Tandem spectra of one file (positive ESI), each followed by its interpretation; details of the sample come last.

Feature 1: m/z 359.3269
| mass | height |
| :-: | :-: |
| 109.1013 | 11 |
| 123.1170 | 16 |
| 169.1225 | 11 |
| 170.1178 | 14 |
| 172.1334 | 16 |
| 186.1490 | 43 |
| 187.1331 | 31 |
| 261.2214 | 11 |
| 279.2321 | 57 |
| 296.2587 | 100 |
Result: Ion formula probably C20H43N2O3+. This spectrum alone may not be enough to confirm it. Retention time: 9.4 min.
Annotated peaks: m/z 109.1013 C8H13+; m/z 123.1170 C9H15+; m/z 169.1225 C10H17O2+; m/z 170.1178 C9H16NO2+; m/z 172.1334 C9H18NO2+; m/z 186.1490 C10H20NO2+; m/z 187.1331 C10H19O3+; m/z 296.2587 C18H34NO2+

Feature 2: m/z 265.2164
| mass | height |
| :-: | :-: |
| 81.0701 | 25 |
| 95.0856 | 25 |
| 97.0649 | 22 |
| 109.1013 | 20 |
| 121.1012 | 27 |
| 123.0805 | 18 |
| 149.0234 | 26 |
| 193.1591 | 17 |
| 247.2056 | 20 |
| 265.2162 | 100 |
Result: Ion formula probably C17H29O2+. May be an in-source fragment. Retention time: 10.2 min.
Annotated peaks: m/z 81.0701 C6H9+; m/z 95.0856 C7H11+; m/z 97.0649 C6H9O+; m/z 109.1013 C8H13+; m/z 123.0805 C8H11O+; m/z 193.1591 C13H21O+; m/z 247.2056 C17H27O+; m/z 265.2162 C17H29O2+ precursor

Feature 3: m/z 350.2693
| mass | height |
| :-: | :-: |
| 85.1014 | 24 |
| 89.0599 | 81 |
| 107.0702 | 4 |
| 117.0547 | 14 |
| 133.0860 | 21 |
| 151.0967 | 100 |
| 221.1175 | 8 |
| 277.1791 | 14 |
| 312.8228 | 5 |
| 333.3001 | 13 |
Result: Ion formula probably C21H36NO3+. Retention time: 10.9 min.
Annotated peaks: m/z 85.1014 C6H13+; m/z 107.0702 C4H11O3+; m/z 117.0547 C5H9O3+; m/z 221.1175 C13H17O3+

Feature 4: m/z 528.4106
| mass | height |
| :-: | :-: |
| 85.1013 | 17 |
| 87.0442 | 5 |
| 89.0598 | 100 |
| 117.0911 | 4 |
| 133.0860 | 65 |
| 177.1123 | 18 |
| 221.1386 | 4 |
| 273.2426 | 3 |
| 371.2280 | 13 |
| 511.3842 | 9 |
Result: [M+NH4]+ of C26H54O9; a weak lead is CCCCCCCCCCOCCOCCOCCOCCOCCOCCOCCOCCO or something close to it. Likely class: Organooxygen compounds. Retention time: 10.2 min.
Annotated peaks: m/z 85.1013 C6H13+; m/z 87.0442 C4H7O2+; m/z 89.0598 C4H9O2+; m/z 117.0911 C6H13O2+; m/z 177.1123 C8H17O4+; m/z 371.2280 C16H35O9+; m/z 511.3842 C26H55O9+
Possible structures for C26H54O9 [M+NH4]+ (probability): CCCCCCCCCCOCCOCCOCCOCCOCCOCCOCCOCCO (0.70); none of these (0.30)

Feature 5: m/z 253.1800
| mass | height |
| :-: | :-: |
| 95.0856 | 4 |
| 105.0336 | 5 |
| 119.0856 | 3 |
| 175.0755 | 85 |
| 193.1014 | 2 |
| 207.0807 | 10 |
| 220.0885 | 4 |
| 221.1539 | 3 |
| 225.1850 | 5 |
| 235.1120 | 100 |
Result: The ion is C15H25O3+. A better scan would help confirm this. Much of the strong signal is not assigned to this ion. Retention time: 9.7 min.

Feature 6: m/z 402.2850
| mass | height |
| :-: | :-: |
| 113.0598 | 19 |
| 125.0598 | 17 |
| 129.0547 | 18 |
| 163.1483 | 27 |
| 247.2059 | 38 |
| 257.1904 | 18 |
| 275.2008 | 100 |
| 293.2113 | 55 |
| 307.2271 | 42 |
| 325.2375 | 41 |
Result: Ion formula probably C21H40NO6+. Retention time: 10.3 min.
Annotated peaks: m/z 113.0598 C6H9O2+; m/z 125.0598 C7H9O2+; m/z 129.0547 C6H9O3+; m/z 163.1483 C12H19+; m/z 257.1904 C18H25O+; m/z 275.2008 C18H27O2+; m/z 293.2113 C18H29O3+; m/z 307.2271 C19H31O3+; m/z 325.2375 C19H33O4+

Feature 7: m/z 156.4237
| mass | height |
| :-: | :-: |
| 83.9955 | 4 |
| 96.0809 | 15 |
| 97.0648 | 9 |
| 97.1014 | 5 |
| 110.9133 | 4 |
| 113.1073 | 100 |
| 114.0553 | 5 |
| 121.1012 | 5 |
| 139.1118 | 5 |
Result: Unknown. Retention time: 9.5 min.

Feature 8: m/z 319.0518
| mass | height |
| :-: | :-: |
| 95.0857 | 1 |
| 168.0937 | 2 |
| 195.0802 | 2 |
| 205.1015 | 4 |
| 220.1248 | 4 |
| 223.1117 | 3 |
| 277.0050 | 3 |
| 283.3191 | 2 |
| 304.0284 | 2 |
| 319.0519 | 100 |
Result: Likely calcium adduct ion: CaC14H16N2O2Cl+. Retention time: 10.1 min.

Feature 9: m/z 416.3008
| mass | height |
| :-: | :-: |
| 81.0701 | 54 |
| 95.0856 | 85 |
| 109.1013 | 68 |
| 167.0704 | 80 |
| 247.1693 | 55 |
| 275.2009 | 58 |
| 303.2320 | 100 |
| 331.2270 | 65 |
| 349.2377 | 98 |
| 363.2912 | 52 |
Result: Ion formula probably C22H42NO6+. Another ion of the same compound would help confirm this. Retention time: 10.0 min.
Annotated peaks: m/z 81.0701 C6H9+; m/z 95.0856 C7H11+; m/z 109.1013 C8H13+; m/z 167.0704 C9H11O3+; m/z 303.2320 C20H31O2+; m/z 331.2270 C21H31O3+; m/z 349.2377 C21H33O4+

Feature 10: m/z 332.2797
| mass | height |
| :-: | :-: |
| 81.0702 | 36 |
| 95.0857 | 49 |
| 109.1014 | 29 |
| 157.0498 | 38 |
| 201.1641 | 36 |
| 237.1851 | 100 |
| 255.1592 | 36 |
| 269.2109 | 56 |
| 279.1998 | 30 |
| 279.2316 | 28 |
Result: Ion formula probably C18H38NO4+. Retention time: 9.0 min.
Annotated peaks: m/z 81.0702 C6H9+; m/z 95.0857 C7H11+; m/z 109.1014 C8H13+; m/z 201.1641 C15H21+; m/z 237.1851 C15H25O2+; m/z 269.2109 C16H29O3+; m/z 279.2316 C18H31O2+

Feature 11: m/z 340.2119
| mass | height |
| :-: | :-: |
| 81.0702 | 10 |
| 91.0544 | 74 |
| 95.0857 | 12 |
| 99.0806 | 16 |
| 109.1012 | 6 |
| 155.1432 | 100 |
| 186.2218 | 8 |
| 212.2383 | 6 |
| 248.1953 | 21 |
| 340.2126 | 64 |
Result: Ion formula probably C18H30NO5+. A better scan would help confirm this. Retention time: 9.7 min.
Annotated peaks: m/z 81.0702 C6H9+; m/z 91.0544 C7H7+; m/z 95.0857 C7H11+; m/z 99.0806 C6H11O+; m/z 109.1012 C8H13+; m/z 155.1432 C10H19O+; m/z 340.2126 C18H30NO5+ precursor

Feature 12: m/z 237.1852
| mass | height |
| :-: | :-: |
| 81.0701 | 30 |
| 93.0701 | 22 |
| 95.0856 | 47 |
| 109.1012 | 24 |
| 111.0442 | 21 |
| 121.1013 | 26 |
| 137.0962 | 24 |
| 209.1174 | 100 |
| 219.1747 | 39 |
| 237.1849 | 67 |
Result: Ion C15H25O2+, likely [M+H]+ of C15H24O2; structure open. Retention time: 9.1 min.
Annotated peaks: m/z 81.0701 C6H9+; m/z 93.0701 C7H9+; m/z 95.0856 C7H11+; m/z 109.1012 C8H13+; m/z 111.0442 C6H7O2+; m/z 137.0962 C9H13O+; m/z 219.1747 C15H23O+; m/z 237.1849 C15H25O2+ precursor
Possible structures for C15H24O2 [M+H]+ (probability): Isoacoron, CC1CCC2(CC1=O)C(C)CC(=O)C2C(C)C (0.13); none of these (0.87)

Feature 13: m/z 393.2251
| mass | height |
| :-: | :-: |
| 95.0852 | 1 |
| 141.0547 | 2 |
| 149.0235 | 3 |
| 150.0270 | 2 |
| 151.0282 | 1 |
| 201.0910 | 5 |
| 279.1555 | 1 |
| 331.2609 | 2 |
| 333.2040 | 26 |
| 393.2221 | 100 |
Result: Mass differences fit C2H4O2 to 333.2040. Small ions: 141.0547 C7H9O3+. Formula candidates: C20H34NaO6+, score 0.11. Retention time: 9.9 min.

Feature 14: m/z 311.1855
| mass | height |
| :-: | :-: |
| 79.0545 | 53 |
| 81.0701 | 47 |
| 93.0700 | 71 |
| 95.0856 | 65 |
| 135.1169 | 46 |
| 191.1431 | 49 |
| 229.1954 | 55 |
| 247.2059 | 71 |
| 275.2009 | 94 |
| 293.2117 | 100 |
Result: Ion formula probably C17H27O5+. Retention time: 9.8 min.
Annotated peaks: m/z 79.0545 C6H7+; m/z 81.0701 C6H9+; m/z 93.0700 C7H9+; m/z 95.0856 C7H11+; m/z 135.1169 C10H15+; m/z 191.1431 C13H19O+

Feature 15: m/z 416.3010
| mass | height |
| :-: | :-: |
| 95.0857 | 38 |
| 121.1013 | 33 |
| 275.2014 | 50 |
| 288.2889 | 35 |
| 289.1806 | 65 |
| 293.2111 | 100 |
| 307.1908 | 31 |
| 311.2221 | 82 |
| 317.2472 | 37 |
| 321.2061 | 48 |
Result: Ion formula probably C22H42NO6+. This spectrum alone may not be enough to confirm it. Retention time: 9.1 min.
Annotated peaks: m/z 95.0857 C7H11+; m/z 311.2221 C18H31O4+; m/z 317.2472 C21H33O2+; m/z 321.2061 C19H29O4+

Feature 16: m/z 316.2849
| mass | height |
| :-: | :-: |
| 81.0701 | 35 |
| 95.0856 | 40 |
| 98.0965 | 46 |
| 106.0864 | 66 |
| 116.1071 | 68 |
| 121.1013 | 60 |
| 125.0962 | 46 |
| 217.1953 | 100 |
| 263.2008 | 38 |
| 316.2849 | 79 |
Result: Ion formula probably C18H38NO3+. Retention time: 9.1 min.
Annotated peaks: m/z 81.0701 C6H9+; m/z 95.0856 C7H11+; m/z 98.0965 C6H12N+; m/z 106.0864 C4H12NO2+; m/z 116.1071 C6H14NO+; m/z 125.0962 C8H13O+; m/z 217.1953 C16H25+; m/z 316.2849 C18H38NO3+ precursor

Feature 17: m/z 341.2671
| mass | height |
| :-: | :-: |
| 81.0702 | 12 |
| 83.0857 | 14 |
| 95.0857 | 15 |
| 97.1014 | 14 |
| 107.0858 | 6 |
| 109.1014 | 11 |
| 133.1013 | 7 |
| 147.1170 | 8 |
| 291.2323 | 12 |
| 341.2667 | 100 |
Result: Small ions: 109.1014 C8H13+, 107.0858 C8H11+, 97.1014 C7H13+, 95.0857 C7H11+, 83.0857 C6H11+, 81.0702 C6H9+. Retention time: 10.7 min.

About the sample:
Source given for the study: Ocean Environmental Samples
Instrument: Q Exactive
Sample metadata: method: Q Exactive LC-MS
Data set: 220420 PlumesBlooms EnvMetabOrbi
Keywords: Ocean
Repository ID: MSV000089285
